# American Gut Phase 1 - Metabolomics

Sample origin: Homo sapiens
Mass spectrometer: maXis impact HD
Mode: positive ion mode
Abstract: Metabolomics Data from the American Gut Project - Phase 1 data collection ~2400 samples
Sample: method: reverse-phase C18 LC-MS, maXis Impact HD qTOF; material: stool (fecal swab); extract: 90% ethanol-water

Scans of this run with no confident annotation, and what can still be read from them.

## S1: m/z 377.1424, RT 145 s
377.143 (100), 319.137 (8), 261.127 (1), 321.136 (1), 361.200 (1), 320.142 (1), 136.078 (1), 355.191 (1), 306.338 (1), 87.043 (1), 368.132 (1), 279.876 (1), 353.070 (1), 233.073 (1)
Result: Best ion formula, uncertain: C14H26NaO10+. This scan alone may not settle the call.

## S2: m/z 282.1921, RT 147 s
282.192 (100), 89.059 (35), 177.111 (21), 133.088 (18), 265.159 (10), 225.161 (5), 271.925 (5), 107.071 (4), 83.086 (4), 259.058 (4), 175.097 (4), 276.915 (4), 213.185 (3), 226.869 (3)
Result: Composition C12H28NO6+; not identified further. This scan alone may not settle the call.

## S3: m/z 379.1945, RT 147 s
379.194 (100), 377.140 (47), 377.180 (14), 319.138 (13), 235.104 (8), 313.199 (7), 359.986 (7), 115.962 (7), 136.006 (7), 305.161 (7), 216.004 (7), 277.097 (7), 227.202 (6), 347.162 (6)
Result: Best ion formula, uncertain: C15H32NaO9+. Another ion of the same compound would help confirm this.

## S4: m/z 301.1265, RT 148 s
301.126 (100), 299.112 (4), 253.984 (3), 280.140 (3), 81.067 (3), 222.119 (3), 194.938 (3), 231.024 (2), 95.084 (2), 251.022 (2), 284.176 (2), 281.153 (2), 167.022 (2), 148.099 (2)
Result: Best ion formula, uncertain: C12H22NaO7+. Another ion of the same compound would help confirm this.

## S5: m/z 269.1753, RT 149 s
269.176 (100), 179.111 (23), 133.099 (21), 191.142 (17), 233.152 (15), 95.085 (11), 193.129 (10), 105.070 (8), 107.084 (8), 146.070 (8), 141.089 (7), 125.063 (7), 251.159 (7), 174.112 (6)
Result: Main product ions: 233.152 C15H21O2+, 191.142 C13H19O+, 105.070 C8H9+, 95.085 C7H11+. Best ion formula, uncertain: C15H25O4+.

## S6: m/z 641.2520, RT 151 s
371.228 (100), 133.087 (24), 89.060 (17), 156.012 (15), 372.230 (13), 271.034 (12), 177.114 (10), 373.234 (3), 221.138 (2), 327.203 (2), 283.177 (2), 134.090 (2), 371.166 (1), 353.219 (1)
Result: Small ions: 89.060 C4H9O2+. Possible markers: 89.060 (polyethylene glycol unit).

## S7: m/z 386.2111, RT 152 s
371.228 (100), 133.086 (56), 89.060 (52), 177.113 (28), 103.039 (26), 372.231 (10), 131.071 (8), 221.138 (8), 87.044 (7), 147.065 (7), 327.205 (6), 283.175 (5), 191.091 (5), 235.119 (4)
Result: Likely magnesium adduct ion: MgC13H34N2O9+.

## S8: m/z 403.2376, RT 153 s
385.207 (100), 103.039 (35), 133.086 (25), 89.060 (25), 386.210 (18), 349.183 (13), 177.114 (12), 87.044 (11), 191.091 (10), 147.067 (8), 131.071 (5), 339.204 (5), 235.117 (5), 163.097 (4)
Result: Likely magnesium adduct ion: MgC14H36N4O6Na+.

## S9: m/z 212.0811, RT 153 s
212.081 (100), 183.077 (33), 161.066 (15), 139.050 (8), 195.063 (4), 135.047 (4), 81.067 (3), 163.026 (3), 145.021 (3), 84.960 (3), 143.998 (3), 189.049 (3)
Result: Best ion formula, uncertain: C12H10N3O+. This scan alone may not settle the call.

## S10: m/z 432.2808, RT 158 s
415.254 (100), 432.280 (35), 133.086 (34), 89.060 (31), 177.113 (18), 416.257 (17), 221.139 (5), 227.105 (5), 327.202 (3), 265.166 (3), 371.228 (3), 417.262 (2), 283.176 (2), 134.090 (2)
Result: Fragment formulas: 415.254 C18H39O10+, 89.060 C4H9O2+. Likely Nonaethylene glycol, OCCOCCOCCOCCOCCOCCOCCOCCOCCO (C18H38O10, [M+NH4]+).
Ranked candidates for C18H38O10 [M+NH4]+: Nonaethylene glycol, OCCOCCOCCOCCOCCOCCOCCOCCOCCO: 0.87; other: 0.13

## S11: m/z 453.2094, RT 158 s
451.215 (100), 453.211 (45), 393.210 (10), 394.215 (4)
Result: Composition C18H38KO10+; not identified further. Another ion of the same compound would help confirm this. Some main peaks are unassigned, so the spectrum may be mixed.

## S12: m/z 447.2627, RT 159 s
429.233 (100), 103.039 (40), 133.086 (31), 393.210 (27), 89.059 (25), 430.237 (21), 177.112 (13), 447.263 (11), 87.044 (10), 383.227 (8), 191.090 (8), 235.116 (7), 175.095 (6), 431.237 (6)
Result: Small ions: 103.039 C4H7O3+, 89.059 C4H9O2+, 87.044 C4H7O2+. Possible markers: 89.059 (polyethylene glycol unit).

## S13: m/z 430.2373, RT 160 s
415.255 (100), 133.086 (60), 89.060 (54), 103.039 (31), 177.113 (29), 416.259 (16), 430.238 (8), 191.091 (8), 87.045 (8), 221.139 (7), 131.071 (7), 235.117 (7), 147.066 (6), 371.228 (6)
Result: Small ions: 103.039 C4H7O3+, 89.060 C4H9O2+, 87.045 C4H7O2+. Possible markers: 89.060 (polyethylene glycol unit).

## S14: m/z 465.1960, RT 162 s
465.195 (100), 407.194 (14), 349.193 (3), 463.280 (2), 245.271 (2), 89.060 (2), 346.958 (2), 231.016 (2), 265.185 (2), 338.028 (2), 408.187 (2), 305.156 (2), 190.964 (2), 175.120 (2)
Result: Best ion formula, uncertain: C18H34NaO12+. This scan alone may not settle the call.

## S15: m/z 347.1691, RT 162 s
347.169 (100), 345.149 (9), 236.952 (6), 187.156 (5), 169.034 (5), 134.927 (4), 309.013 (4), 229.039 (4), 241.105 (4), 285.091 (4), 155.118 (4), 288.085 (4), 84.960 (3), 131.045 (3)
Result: No annotation.

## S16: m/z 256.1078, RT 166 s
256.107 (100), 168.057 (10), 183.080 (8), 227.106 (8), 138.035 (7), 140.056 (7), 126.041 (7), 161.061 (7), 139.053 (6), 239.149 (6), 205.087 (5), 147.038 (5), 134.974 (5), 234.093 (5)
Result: Candidate ion formulas, none certain: C14H14N3O2+ (score 0.20, explains 33%).

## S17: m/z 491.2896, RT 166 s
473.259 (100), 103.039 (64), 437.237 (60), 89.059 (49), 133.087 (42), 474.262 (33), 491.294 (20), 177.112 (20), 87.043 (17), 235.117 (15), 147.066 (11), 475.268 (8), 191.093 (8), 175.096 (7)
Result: Best ion formula, uncertain: C28H44O5P+. This spectrum alone may not be enough to confirm it.

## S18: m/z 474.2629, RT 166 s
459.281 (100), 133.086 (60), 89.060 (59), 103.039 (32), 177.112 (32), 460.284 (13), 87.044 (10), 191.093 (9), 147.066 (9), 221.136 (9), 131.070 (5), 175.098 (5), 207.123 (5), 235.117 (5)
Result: Small ions: 103.039 C4H7O3+, 89.060 C4H9O2+, 87.044 C4H7O2+. Possible markers: 89.060 (polyethylene glycol unit).

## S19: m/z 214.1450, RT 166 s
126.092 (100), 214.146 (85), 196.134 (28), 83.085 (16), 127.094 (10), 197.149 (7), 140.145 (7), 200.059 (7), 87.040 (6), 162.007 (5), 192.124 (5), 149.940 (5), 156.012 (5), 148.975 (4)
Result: Candidate ion formulas, none certain: C11H20NO3+ (score 0.70, explains 39%). Under C11H20NO3+: fragment formulas: 196.134 C11H18NO2+, 126.092 C7H12NO+, 83.085 C6H11+. Precursor loses H2O to 196.134.

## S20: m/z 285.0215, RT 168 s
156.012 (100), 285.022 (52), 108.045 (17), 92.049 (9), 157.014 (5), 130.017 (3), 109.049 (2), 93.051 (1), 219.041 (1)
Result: Best structure, with high confidence: Sulfachloropyridazine, Nc1ccc(S(=O)(=O)Nc2ccc(Cl)nn2)cc1 (C10H9ClN4O2S, [M+H]+).

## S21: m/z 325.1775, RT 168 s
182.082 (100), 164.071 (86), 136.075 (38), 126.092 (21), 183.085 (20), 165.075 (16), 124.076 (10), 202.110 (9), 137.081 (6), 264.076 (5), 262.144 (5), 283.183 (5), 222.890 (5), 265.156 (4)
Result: Small ions: 126.092 C7H12NO+, 124.076 C7H10NO+.

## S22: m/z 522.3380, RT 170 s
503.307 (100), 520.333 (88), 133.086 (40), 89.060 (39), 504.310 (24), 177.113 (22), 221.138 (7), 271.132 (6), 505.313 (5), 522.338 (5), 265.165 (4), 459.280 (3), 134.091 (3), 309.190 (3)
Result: Small ions: 89.060 C4H9O2+. Possible markers: 89.060 (polyethylene glycol unit).

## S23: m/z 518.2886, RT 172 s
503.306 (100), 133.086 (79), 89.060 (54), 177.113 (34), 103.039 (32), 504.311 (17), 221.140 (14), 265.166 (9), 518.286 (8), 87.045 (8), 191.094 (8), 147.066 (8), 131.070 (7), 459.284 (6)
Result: Small ions: 103.039 C4H7O3+, 89.060 C4H9O2+, 87.045 C4H7O2+. Possible markers: 89.060 (polyethylene glycol unit).

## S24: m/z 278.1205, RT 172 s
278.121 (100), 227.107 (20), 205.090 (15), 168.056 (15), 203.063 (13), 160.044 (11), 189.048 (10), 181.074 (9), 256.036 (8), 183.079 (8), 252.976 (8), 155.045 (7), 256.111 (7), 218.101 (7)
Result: Small ions: 155.045 C6H7N2O3+.

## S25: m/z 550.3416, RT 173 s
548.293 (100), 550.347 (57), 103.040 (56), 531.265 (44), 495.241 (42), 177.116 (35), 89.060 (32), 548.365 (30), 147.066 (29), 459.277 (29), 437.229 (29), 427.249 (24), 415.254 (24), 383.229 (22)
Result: Precursor loses C3H9NO2 to 459.277. Small ions: 103.040 C4H7O3+, 89.060 C4H9O2+. Possible markers: 89.060 (polyethylene glycol unit).

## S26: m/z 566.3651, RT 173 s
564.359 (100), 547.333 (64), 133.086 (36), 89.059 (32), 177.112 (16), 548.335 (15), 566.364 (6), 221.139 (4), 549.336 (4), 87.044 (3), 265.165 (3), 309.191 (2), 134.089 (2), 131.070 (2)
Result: Small ions: 89.059 C4H9O2+. Possible markers: 89.059 (polyethylene glycol unit).

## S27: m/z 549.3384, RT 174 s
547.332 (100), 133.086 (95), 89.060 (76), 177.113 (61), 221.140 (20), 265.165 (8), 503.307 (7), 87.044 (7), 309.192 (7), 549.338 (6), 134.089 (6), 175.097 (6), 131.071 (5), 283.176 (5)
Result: Small ions: 89.060 C4H9O2+, 87.044 C4H7O2+. Possible markers: 89.060 (polyethylene glycol unit).

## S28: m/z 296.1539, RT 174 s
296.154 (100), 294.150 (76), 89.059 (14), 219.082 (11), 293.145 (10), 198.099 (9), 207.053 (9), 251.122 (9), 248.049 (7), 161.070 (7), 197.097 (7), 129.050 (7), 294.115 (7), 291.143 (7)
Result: Small ions: 89.059 C4H9O2+. Possible markers: 89.059 (polyethylene glycol unit).

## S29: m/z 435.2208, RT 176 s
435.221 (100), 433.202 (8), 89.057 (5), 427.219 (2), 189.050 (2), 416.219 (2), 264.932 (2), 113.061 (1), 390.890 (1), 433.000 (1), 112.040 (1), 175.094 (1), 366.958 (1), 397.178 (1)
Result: Best ion formula, uncertain: C18H36NaO10+. Another ion of the same compound would help confirm this.
